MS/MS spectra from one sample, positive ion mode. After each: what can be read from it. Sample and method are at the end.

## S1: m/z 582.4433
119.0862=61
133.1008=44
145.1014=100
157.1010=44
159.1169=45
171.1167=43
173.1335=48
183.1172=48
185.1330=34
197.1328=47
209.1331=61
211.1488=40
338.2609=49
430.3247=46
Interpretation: Small ions: 173.1335 C13H17+, 171.1167 C13H15+, 159.1169 C12H15+, 157.1010 C12H13+, 145.1014 C11H13+, 133.1008 C10H13+, 119.0862 C9H11+. Formula candidates: C37H61NO2P+ 0.10. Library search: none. Elutes at 10.5 min.

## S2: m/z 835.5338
109.1015=3
184.0733=6
239.2365=5 <C16H31O+>
263.2372=5 <C18H31O+>
313.2749=5 <C19H37O3+>
573.4884=29 <C37H65O4+>
574.4916=13
575.5036=100 <C37H67O4+>
576.5070=43
577.5115=8
Interpretation: A weak lead: PI 34:2, C43H79O13P, [M+H]+. Confidence 0.62. Elutes at 13.2 min.

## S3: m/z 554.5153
124.0876=14
125.0819=15
256.2638=30 <C16H34NO+>
262.2530=86 <C18H32N+>
263.2520=18
280.2631=82 <C18H34NO+>
281.2672=16
298.2737=91 <C18H36NO2+>
299.2766=13
316.2854=41 <C18H38NO3+>
518.4913=19
536.5035=100 <C34H66NO3+ (H2O lost)>
537.5065=49
551.6320=15
Interpretation: A weak lead: Cer 34:1;O3, C34H67NO4, [M+H]+. Confidence 0.61. Elutes at 10.6 min.

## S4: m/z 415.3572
123.0806=5 <C8H11O+>
135.0801=4 <C9H11O+>
149.0961=3
151.0752=100 <C9H11O2+>
152.0791=10
153.0549=5
165.0916=4
177.0904=26 <C11H13O2+>
178.0948=5
187.1126=2
191.1073=19 <C12H15O2+>
205.1221=9 <C13H17O2+>
Interpretation: Best ion formula, uncertain: C28H47O2+. Likely class: Prenol lipids. Confidence 0.87. Elutes at 10.4 min.
Candidates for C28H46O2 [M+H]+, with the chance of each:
0.28 CC(C)=CCCC(C)CCCC(C)CCCC1(C)CCc2cc(O)c(C)c(C)c2O1
0.13 CC(C)=CCCC(C)CCCC(C)CCCC1(C)CCc2c(C)c(O)cc(C)c2O1
0.59 not listed

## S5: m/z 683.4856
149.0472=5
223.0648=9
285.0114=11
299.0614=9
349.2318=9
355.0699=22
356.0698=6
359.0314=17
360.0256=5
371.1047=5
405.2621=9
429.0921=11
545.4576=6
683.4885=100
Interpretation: Likely siloxane background ion. Confidence 0.95. Elutes at 10.0 min.

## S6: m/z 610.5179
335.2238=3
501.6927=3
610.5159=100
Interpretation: Likely formula C38H69NO3 ([M+Na]+, ion C38H69NNaO3+). This ion alone may not settle the call. Confidence 0.78. Elutes at 11.8 min.

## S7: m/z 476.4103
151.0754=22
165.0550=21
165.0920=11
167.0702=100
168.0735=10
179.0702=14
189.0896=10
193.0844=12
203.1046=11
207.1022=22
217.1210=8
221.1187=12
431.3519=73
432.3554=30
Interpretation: Mass differences fit C2H7N to 431.3519. Formula candidates: C30H54NO3+ 0.69. Top candidate: [M+H]+ of C30H53NO3. If C30H54NO3+: main product ions: 431.3519 C28H47O3+, 221.1187 C13H17O3+, 207.1022 C12H15O3+, 179.0702 C10H11O3+, 167.0702 C9H11O3+, 165.0920 C10H13O2+, 165.0550 C9H9O3+, 151.0754 C9H11O2+. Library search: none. Elutes at 10.7 min.

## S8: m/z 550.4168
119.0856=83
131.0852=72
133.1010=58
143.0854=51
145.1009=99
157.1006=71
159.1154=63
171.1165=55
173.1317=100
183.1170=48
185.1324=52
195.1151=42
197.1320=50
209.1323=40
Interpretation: Small ions: 171.1165 C13H15+, 145.1009 C11H13+, 143.0854 C11H11+, 133.1010 C10H13+, 131.0852 C10H11+, 119.0856 C9H11+. No formula scored well. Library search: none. Elutes at 10.7 min.

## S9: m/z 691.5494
98.9812=1
135.1147=1
339.2945=2
353.2679=11
354.2714=2
409.2929=3 <C22H42NaO5+>
597.4872=6
637.5026=1
691.5497=100 <C40H76NaO7+ (precursor)>
Interpretation: Best ion formula, uncertain: C40H76NaO7+. Elutes at 11.2 min.

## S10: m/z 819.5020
109.1019=5 <C8H13+>
121.1026=4
135.1180=5 <C10H15+>
184.0736=26 <C9H12O4+•>
225.2225=3
337.2738=7 <C21H37O3+>
547.4708=5 <C35H63O4+>
559.4717=100 <C36H63O4+>
560.4772=40
561.4764=7
631.5661=6
632.5732=4
816.0602=4
816.5649=4
Interpretation: Probably PI 33:3, C42H75O13P, as [M+H]+. Confidence 0.76. Elutes at 10.2 min.

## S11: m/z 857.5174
265.0098=2
283.0183=100 <C6H13NaO9P+>
284.0221=5
573.4882=5
574.4923=2
575.5021=12
576.5013=5
597.4861=3
599.5035=6
802.5273=2
853.6652=10
854.6597=8
855.4954=8
857.5158=20 <C43H79NaO13P+ (precursor)>
Interpretation: Probably PI 34:2, C43H79O13P, as [M+Na]+. Confidence 0.71. Elutes at 11.7 min.

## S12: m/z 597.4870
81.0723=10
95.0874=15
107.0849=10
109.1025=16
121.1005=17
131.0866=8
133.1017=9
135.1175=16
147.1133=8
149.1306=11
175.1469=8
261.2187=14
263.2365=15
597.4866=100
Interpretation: Small ions: 147.1133 C6H15N2O2+, 135.1175 C10H15+, 133.1017 C10H13+, 131.0866 C10H11+. No formula scored well. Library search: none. Elutes at 10.1 min.

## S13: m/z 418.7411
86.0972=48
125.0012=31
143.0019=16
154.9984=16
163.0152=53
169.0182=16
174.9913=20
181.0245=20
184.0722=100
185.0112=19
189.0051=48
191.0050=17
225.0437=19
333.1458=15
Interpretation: Small ions: 86.0972 C5H12N+. No formula scored well. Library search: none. Elutes at 13.2 min.

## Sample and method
Source given for the study: food metagenome
Acquired on: maXis
Study design: A broad survey of food and beverage samples (plant, animal, fungal, complex foods and drinks) profiled by untargeted LC-MS/MS after a standard ethanol extraction. The design is a reference catalogue of many food types rather than a controlled intervention.
Material: Lentils_dry_cooked_NS_as_to_fat_added_in_cooking
Food category: food_source_plant
Method: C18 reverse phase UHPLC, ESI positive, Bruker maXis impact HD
Extract: ethanol-water (19:1)
Setting: solid material, frozen
Title: GFOP - Food - Beverage - Data set 1
